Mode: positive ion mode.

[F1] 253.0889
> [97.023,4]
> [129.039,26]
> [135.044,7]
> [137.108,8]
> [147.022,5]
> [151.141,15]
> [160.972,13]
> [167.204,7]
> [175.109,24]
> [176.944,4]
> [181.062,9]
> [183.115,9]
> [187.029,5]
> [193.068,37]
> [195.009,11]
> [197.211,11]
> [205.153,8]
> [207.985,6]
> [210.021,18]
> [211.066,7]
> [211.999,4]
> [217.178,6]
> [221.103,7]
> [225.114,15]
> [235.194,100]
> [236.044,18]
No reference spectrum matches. Formula: undetermined. Mass differences fit C2H4O2 to 193.068. Observed at 107 s.

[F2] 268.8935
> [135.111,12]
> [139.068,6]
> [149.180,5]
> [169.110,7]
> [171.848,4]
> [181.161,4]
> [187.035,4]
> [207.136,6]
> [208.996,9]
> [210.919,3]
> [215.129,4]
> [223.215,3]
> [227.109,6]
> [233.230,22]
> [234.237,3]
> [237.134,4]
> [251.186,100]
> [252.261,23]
Reads as inorganic or metal-containing ion. A better scan would help confirm this. Confidence 0.78. Observed at 70 s.

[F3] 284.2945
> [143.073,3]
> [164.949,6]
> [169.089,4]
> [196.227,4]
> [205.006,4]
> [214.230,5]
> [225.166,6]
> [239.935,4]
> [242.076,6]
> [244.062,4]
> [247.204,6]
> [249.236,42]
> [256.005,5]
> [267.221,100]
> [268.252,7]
Tentative composition C18H38NO+. Observed at 79 s.

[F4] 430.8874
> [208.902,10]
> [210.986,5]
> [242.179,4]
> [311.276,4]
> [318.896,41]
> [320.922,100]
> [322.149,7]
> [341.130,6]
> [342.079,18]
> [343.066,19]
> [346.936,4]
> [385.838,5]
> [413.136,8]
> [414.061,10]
Reads as inorganic or metal-containing ion. A better scan would help confirm this. Confidence 0.78. Observed at 96 s.

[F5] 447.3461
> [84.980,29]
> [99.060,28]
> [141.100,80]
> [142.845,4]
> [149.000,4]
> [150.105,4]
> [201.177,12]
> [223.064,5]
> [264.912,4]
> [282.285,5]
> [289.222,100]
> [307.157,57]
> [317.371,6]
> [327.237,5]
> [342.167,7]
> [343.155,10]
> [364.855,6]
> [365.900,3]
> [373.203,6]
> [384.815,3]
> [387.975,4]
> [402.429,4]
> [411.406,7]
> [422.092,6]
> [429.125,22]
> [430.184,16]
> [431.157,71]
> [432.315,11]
Tentative composition C28H47O4+. A better scan would help confirm this. Some main peaks are unassigned, so the spectrum may be mixed. Observed at 76 s.

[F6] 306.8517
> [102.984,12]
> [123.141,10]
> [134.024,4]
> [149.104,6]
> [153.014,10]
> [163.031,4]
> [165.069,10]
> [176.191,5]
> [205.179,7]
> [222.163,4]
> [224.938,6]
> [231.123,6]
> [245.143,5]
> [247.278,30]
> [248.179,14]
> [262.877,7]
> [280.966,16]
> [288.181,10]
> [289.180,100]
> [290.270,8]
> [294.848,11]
Reads as inorganic or metal-containing ion. A better scan would help confirm this. Confidence 0.78. Observed at 92 s.

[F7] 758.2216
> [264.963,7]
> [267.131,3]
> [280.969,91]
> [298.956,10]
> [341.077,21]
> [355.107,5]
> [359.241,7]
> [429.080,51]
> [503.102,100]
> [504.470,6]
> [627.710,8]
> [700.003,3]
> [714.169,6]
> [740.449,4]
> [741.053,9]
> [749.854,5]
Reads as siloxane background ion. A better scan would help confirm this. Confidence 0.93. Observed at 82 s.

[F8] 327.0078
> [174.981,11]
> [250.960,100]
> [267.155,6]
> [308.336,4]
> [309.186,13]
Tentative composition C9H19Cl3O4P+. A better scan would help confirm this. Some main peaks are unassigned, so the spectrum may be mixed. Observed at 103 s.

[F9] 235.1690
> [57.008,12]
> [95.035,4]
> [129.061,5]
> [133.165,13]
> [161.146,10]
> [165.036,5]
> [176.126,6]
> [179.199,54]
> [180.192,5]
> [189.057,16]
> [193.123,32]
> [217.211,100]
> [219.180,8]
Tentative composition C15H23O2+. A better scan would help confirm this. Observed at 74 s.

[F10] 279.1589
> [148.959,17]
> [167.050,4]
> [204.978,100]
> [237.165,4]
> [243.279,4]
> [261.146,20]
Tentative composition C16H23O4+. A better scan would help confirm this. Some main peaks are unassigned, so the spectrum may be mixed. Observed at 66 s.

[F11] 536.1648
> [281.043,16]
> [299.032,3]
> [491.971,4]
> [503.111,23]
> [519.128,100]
Reads as siloxane background ion. A better scan would help confirm this. Confidence 0.93. Observed at 78 s.

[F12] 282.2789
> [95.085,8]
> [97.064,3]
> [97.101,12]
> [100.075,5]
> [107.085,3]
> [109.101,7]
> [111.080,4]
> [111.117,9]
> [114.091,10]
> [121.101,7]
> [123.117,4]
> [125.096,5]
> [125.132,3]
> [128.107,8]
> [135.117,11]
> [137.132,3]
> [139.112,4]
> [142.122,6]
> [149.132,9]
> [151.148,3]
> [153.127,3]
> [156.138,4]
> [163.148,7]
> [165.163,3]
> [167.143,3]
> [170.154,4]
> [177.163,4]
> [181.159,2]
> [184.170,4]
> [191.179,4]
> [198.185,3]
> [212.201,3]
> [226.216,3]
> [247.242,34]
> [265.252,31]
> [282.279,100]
Tentatively the lipid FA 18:1 amide (C18H35NO, [M+H]+). Confidence 0.61. Observed at 61 s.

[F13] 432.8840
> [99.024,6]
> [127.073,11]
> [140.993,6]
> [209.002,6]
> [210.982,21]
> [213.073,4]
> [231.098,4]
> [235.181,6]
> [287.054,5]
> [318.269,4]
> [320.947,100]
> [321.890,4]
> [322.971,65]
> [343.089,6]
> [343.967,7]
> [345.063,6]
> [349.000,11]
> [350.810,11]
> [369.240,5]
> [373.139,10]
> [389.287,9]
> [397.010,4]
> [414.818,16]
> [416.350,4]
Reads as inorganic or metal-containing ion. A better scan would help confirm this. Confidence 0.78. Observed at 111 s.

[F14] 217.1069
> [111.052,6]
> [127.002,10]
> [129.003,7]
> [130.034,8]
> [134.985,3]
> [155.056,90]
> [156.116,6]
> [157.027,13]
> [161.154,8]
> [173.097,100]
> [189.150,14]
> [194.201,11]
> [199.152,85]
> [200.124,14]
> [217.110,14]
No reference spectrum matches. Formula: undetermined. Observed at 83 s.

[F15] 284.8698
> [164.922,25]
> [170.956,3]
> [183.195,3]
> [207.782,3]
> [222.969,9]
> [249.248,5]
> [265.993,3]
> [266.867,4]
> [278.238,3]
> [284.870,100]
Reads as inorganic or metal-containing ion. Confidence 0.80. Observed at 74 s.

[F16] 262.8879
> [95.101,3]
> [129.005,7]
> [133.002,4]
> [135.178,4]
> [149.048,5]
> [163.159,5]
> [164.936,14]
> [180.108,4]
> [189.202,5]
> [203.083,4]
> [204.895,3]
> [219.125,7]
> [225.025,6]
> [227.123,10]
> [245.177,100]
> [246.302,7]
Reads as inorganic or metal-containing ion. A better scan would help confirm this. Confidence 0.78. Observed at 91 s.

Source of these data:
Sample origin: Homo sapiens
Acquired on: LTQ Orbitrap Velos
Run details: treatment: MERS-CoV delta16 mutant infection; method: lipidomics, positive mode; material: Calu-3 2B4 cells; time: 12 hours
Data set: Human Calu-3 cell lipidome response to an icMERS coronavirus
